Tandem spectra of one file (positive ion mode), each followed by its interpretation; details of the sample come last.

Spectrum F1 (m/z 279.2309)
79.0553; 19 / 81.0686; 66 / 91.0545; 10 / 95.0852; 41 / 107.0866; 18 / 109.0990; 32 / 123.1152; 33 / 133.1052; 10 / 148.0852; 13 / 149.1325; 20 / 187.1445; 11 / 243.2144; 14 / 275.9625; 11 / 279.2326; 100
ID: The ion is C18H31O2+. This scan alone may not settle the call. Elutes at 256 s.

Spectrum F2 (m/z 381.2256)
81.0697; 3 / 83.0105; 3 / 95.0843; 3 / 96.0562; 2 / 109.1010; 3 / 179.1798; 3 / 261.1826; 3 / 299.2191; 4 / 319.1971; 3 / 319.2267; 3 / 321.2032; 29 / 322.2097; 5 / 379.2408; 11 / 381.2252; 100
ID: Likely formula C19H34O6 ([M+Na]+, ion C19H34NaO6+). This scan alone may not settle the call. Elutes at 269 s.
Peak formulas, by exact mass: 81.0697: C6H9+; 83.0105: C2H4NaO2+; 109.1010: C8H13+; 179.1798: C13H23+; 261.1826: C15H26NaO2+; 299.2191: C15H32NaO4+ loss of C4H2O2; 321.2032: C17H30NaO4+ loss of C2H4O2; 381.2252: C19H34NaO6+ precursor

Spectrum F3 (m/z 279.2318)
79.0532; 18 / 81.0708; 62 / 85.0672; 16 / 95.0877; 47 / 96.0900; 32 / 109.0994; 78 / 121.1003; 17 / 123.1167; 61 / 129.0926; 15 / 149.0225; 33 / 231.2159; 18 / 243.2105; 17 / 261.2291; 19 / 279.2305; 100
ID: The ion is C18H31O2+. Some main peaks are unassigned, so the spectrum may be mixed. Elutes at 255 s.

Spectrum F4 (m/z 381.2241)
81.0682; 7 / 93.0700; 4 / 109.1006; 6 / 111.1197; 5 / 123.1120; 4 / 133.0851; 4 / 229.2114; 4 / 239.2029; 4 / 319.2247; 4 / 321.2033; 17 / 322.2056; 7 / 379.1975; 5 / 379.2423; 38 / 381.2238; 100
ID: The ion is C19H34NaO6+. This scan alone may not settle the call. Elutes at 269 s.

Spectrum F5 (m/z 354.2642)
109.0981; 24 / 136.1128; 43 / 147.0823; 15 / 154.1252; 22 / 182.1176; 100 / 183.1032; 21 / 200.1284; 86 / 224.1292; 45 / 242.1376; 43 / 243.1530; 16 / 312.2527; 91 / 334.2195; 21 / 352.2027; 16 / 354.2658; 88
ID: Candidate ion formulas, none certain: C20H36NO4+ (score 0.72, explains 45%). If C20H36NO4+: fragment formulas: 312.2527 C18H34NO3+, 242.1376 C12H20NO4+, 200.1284 C10H18NO3+, 182.1176 C10H16NO2+. Neutral losses: C2H2O to 312.2527. Elutes at 256 s.

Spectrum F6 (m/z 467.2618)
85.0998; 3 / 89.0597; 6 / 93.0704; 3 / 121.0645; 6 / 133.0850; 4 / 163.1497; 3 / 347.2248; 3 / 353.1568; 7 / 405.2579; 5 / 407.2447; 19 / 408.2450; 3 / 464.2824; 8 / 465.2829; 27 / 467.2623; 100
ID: The ion is C23H40NaO8+. This scan alone may not settle the call. Elutes at 266 s.

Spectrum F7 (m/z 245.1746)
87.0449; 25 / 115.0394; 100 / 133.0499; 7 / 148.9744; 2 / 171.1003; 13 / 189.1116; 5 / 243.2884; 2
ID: Likely formula C13H24O4 ([M+H]+, ion C13H25O4+). This scan alone may not settle the call. Elutes at 263 s.
Peak formulas, by exact mass: 87.0449: C4H7O2+; 115.0394: C5H7O3+; 133.0499: C5H9O4+; 189.1116: C9H17O4+ loss of C4H8

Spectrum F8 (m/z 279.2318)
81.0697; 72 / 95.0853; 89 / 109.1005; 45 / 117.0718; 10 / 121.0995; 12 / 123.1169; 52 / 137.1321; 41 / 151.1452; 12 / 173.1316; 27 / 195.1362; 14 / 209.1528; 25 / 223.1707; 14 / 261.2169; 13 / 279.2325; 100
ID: The ion is C18H31O2+. Elutes at 267 s.
Peak formulas, by exact mass: 81.0697: C6H9+; 95.0853: C7H11+; 109.1005: C8H13+; 123.1169: C9H15+; 137.1321: C10H17+; 209.1528: C13H21O2+ loss of C5H10; 279.2325: C18H31O2+ precursor

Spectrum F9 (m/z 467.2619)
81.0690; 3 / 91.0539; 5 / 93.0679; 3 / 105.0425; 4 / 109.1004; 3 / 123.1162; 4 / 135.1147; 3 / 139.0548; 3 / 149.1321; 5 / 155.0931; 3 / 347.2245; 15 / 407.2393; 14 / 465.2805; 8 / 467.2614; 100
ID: Neutral losses: C2H4O2 to 407.2393. Small ions: 149.1321 C11H17+, 139.0548 C11H7+, 123.1162 C9H15+, 109.1004 C8H13+, 91.0539 C7H7+, 81.0690 C6H9+. Commonly read as 91.0539 (benzyl or tropylium), though other structures fit. Elutes at 263 s.

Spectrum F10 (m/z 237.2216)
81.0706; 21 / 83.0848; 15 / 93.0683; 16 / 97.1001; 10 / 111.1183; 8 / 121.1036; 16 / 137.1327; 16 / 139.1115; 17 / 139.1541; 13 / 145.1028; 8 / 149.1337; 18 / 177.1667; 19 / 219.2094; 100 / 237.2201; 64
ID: The ion is C16H29O+. This scan alone may not settle the call. Elutes at 261 s.
Peak formulas, by exact mass: 81.0706: C6H9+; 83.0848: C6H11+; 97.1001: C7H13+; 137.1327: C10H17+; 139.1115: C9H15O+ loss of C7H14; 219.2094: C16H27+ loss of H2O; 237.2201: C16H29O+ precursor
Structure candidates for C16H28O [M+H]+, most likely first: 0.19 Ambroxide, CC1(C)CCCC2(C)C1CCC1(C)OCCC12; 0.81 none of these

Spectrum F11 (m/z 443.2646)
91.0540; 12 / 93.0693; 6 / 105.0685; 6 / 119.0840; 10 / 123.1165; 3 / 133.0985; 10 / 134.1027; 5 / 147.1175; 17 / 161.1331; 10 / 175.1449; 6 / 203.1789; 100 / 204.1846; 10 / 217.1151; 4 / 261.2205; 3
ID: Ion formula probably C23H39O8+. This scan alone may not settle the call. Elutes at 253 s.
Peak formulas, by exact mass: 91.0540: C7H7+; 93.0693: C7H9+; 147.1175: C11H15+; 161.1331: C12H17+; 203.1789: C15H23+

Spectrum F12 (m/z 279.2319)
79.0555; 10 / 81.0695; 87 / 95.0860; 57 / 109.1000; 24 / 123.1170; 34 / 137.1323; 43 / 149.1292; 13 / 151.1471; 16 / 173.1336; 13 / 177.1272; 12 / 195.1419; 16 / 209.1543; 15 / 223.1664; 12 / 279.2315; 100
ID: Likely formula C18H30O2 ([M+H]+, ion C18H31O2+). This scan alone may not settle the call. Elutes at 268 s.
Peak formulas, by exact mass: 81.0695: C6H9+; 95.0860: C7H11+; 123.1170: C9H15+; 137.1323: C10H17+; 151.1471: C11H19+; 177.1272: C12H17O+; 209.1543: C13H21O2+ loss of C5H10; 279.2315: C18H31O2+ precursor

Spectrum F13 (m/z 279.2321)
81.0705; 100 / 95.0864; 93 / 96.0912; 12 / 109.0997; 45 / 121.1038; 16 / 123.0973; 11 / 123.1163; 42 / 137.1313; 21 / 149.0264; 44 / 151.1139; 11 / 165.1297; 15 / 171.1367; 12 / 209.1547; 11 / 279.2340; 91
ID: Small ions: 123.1163 C9H15+, 81.0705 C6H9+. Elutes at 255 s.

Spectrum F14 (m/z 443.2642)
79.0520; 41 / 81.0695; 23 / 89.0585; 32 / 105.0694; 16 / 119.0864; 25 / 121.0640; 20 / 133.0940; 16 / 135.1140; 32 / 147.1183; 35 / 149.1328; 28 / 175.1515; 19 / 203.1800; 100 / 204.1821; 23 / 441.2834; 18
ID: Ion formula probably C23H39O8+. Some main peaks are unassigned, so the spectrum may be mixed. Elutes at 255 s.

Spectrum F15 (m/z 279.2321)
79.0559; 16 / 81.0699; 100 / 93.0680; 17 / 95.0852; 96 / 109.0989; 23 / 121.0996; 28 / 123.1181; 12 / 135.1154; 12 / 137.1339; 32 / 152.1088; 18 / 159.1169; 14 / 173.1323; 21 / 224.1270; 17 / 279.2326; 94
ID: The ion is C18H31O2+. This scan alone may not settle the call. Elutes at 265 s.

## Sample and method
Species: Homo sapiens
Mass spectrometer: maXis
Preparation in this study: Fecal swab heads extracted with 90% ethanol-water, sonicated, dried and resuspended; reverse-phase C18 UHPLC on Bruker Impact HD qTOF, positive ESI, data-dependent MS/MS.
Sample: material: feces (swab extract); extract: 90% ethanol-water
Project: AMG Veg 500 09222016
MassIVE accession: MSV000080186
